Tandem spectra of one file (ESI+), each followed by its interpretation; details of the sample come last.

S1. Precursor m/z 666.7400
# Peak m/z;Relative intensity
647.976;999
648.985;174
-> Likely inorganic or metal-containing ion. A better scan would help confirm this. Eluted at 4484 s.

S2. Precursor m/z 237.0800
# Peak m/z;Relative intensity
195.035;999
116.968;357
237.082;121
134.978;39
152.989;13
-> Likely calcium adduct ion: CaC8H21O3S+. Eluted at 4486 s.

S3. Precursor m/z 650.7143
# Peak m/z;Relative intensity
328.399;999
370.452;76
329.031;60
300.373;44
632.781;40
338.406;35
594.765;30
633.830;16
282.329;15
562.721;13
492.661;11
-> The ion is C44H92NO+. A better scan would help confirm this. Some main peaks are unassigned, so the spectrum may be mixed. Eluted at 4491 s.

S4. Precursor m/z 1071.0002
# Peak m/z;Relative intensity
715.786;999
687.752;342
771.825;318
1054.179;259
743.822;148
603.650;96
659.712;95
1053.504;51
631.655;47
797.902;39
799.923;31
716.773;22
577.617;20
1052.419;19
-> Ion formula probably C69H132NO6+. Eluted at 4492 s.

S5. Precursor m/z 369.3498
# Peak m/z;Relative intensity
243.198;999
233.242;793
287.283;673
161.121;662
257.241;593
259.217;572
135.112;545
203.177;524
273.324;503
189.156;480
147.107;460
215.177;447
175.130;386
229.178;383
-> The ion is C27H45+. A better scan would help confirm this. Some main peaks are unassigned, so the spectrum may be mixed. Eluted at 4498 s.

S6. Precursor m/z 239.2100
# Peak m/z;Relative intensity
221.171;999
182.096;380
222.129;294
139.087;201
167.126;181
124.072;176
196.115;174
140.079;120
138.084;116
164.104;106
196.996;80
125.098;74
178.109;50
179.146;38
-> The ion is C14H27N2O+. A better scan would help confirm this. Some main peaks are unassigned, so the spectrum may be mixed. Eluted at 4498 s.

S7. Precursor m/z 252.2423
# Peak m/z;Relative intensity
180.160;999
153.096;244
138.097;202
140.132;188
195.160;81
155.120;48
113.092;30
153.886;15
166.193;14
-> The ion is C15H30N3+. A better scan would help confirm this. Some main peaks are unassigned, so the spectrum may be mixed. Eluted at 4502 s.

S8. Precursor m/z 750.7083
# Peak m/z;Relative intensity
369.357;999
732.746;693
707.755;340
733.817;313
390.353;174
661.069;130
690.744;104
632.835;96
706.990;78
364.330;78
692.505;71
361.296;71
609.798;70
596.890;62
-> Ion formula probably C51H92NO2+. Eluted at 4502 s.

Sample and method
Species: Homo sapiens
Mass spectrometer: LTQ Orbitrap Velos
Preparation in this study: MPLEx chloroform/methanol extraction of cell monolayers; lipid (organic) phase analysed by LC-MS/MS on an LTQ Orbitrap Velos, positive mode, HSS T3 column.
Sample metadata: method: lipidomics LC-MS/MS positive mode, HSS T3 column, LTQ Orbitrap Velos; treatment: icMERS-CoV infection; time: 24 h; material: primary human airway epithelial cells
Dataset: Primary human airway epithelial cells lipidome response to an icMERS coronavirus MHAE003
